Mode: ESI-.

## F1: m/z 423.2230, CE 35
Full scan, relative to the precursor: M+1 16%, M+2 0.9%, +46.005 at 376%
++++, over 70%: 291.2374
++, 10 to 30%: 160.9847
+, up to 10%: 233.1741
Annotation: Tentative composition C19H35O10-. This ion alone may not settle the call. Some main peaks are unassigned, so the spectrum may be mixed. Observed at 51.9 min.

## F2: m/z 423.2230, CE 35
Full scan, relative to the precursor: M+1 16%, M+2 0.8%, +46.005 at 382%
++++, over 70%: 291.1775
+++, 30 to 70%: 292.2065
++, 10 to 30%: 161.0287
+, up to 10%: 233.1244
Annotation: Tentative composition C19H35O10-. This scan alone may not settle the call. Some main peaks are unassigned, so the spectrum may be mixed. Observed at 51.8 min.

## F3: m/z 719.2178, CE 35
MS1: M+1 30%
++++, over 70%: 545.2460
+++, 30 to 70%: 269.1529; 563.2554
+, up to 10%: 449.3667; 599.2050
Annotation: Tentative composition C34H39O17-. This scan alone may not settle the call. Some main peaks are unassigned, so the spectrum may be mixed. Observed at 52.0 min.

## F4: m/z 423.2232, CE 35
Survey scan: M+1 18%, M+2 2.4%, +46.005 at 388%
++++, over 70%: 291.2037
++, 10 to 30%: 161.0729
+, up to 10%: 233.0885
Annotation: Tentative composition C19H35O10-. This ion alone may not settle the call. Observed at 52.0 min.

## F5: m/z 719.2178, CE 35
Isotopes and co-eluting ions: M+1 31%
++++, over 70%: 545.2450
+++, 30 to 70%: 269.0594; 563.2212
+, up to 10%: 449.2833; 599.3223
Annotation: Tentative composition C34H39O17-. This scan alone may not settle the call. Some main peaks are unassigned, so the spectrum may be mixed. Observed at 52.0 min.

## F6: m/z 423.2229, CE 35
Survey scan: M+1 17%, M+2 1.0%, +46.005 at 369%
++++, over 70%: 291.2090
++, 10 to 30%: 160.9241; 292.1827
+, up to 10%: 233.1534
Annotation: Tentative composition C19H35O10-. This scan alone may not settle the call. Some main peaks are unassigned, so the spectrum may be mixed. Observed at 51.7 min.

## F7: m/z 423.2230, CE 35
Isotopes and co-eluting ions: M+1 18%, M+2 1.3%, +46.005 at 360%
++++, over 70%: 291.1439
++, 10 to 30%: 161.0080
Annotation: Tentative composition C19H35O10-. This scan alone may not settle the call. Observed at 51.9 min.
Structure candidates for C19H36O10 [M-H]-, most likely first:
CCCCCCCCOC1OC(COC2OCC(O)C(O)C2O)C(O)C(O)C1O, p=17%
CCCCCCCCOC1OC(CO)C(O)C(O)C1OC1OCC(O)C(O)C1O, p=3%
not listed, p=80%

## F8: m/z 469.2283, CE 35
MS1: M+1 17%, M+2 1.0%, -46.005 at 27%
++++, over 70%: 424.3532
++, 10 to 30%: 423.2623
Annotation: Ion formula C20H37O12-; adduct and structure open. This ion alone may not settle the call. Some main peaks are unassigned, so the spectrum may be mixed. Observed at 51.9 min.

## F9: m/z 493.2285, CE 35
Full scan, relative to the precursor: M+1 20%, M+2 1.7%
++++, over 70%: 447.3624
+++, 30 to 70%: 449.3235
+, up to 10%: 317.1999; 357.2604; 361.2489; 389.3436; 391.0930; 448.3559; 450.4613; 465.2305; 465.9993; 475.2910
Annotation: Ion formula C22H37O12-; adduct and structure open. This ion alone may not settle the call. Some main peaks are unassigned, so the spectrum may be mixed. Observed at 51.7 min.

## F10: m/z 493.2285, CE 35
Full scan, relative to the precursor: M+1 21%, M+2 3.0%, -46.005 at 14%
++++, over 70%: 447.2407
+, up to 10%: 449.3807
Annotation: Ranked ion formulas (unconfirmed): C26H37O7S- 0.09. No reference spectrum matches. Observed at 51.9 min.

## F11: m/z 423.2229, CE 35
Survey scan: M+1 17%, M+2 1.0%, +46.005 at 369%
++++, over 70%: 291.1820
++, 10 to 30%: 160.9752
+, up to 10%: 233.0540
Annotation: Neutral losses: C5H8O4 to 291.1820. Tentative composition C19H35O10-. Observed at 51.7 min.
Structure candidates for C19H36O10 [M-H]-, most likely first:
CCCCCCCCOC1OC(COC2OCC(O)C(O)C2O)C(O)C(O)C1O, p=28%
CCCCCCCCOC1OC(CO)C(O)C(O)C1OC1OCC(O)C(O)C1O, p=4%
not listed, p=68%

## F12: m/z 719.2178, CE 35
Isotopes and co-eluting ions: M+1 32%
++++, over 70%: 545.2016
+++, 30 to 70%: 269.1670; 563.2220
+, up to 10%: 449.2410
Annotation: Tentative composition C34H39O17-. This scan alone may not settle the call. Observed at 52.0 min.

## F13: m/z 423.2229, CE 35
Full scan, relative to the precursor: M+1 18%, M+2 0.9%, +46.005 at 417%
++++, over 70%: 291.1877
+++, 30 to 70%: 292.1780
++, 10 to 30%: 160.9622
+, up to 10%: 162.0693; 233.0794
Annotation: Tentative composition C19H35O10-. This scan alone may not settle the call. Some main peaks are unassigned, so the spectrum may be mixed. Observed at 51.8 min.

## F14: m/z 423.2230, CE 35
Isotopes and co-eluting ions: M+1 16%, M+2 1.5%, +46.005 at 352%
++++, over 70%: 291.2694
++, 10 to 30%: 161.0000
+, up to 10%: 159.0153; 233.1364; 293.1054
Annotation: Tentative composition C19H35O10-. This scan alone may not settle the call. Some main peaks are unassigned, so the spectrum may be mixed. Observed at 51.7 min.

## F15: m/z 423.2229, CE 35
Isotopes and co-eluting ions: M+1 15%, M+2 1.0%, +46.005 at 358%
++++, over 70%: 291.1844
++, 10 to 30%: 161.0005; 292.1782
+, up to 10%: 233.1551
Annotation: Tentative composition C19H35O10-. This scan alone may not settle the call. Some main peaks are unassigned, so the spectrum may be mixed. Observed at 51.8 min.

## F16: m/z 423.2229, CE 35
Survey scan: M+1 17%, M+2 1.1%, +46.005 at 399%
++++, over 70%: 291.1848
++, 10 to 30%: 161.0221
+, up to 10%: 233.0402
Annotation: Tentative composition C19H35O10-. This scan alone may not settle the call. Some main peaks are unassigned, so the spectrum may be mixed. Observed at 51.8 min.

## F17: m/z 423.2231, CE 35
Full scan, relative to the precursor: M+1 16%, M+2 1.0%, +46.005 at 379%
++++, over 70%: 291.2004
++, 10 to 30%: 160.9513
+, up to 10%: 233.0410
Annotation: Tentative composition C19H35O10-. This ion alone may not settle the call. Observed at 51.9 min.

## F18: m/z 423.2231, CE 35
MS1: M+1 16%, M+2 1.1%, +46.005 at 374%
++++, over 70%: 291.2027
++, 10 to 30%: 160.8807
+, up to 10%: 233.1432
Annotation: Tentative composition C19H35O10-. This ion alone may not settle the call. Observed at 51.9 min.

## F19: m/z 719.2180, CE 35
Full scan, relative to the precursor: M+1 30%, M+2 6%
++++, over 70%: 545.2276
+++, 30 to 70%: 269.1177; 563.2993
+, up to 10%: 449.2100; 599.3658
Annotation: Tentative composition C34H39O17-. This scan alone may not settle the call. Observed at 52.0 min.

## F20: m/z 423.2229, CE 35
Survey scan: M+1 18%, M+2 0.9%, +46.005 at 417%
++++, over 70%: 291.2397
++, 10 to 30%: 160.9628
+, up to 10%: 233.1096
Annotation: Tentative composition C19H35O10-. This scan alone may not settle the call. Some main peaks are unassigned, so the spectrum may be mixed. Observed at 51.8 min.

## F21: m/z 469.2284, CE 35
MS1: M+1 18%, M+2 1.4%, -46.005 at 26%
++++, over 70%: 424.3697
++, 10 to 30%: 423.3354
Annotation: Tentative composition C20H37O12-. This scan alone may not settle the call. Some main peaks are unassigned, so the spectrum may be mixed. Observed at 51.9 min.

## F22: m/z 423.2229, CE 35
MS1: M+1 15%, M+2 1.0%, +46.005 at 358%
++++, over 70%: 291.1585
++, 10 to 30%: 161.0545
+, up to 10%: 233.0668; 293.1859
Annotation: Tentative composition C19H35O10-. This scan alone may not settle the call. Observed at 51.8 min.

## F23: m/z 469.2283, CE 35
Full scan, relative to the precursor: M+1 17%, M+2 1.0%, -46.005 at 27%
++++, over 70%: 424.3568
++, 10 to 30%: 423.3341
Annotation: Tentative composition C20H37O12-. This scan alone may not settle the call. Some main peaks are unassigned, so the spectrum may be mixed. Observed at 51.9 min.

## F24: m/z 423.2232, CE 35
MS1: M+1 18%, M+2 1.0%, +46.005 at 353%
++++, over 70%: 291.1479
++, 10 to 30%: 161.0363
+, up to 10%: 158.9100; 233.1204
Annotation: Tentative composition C19H35O10-. This ion alone may not settle the call. Some main peaks are unassigned, so the spectrum may be mixed. Observed at 52.0 min.

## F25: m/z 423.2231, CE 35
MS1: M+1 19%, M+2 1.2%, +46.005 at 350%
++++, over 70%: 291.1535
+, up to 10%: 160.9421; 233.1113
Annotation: Tentative composition C19H35O10-. This ion alone may not settle the call. Some main peaks are unassigned, so the spectrum may be mixed. Observed at 52.0 min.

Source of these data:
Listed for the study as a whole: Petroselinum crispum, blank sample
Acquired on: LTQ-FT (Thermo Fisher Scientific)
Run details: tissue: shoot; organism: Petroselinum crispum; treatment: cultivation shelf grown; cultivar: Paramount
Data set: LC-MS analysis of parsley
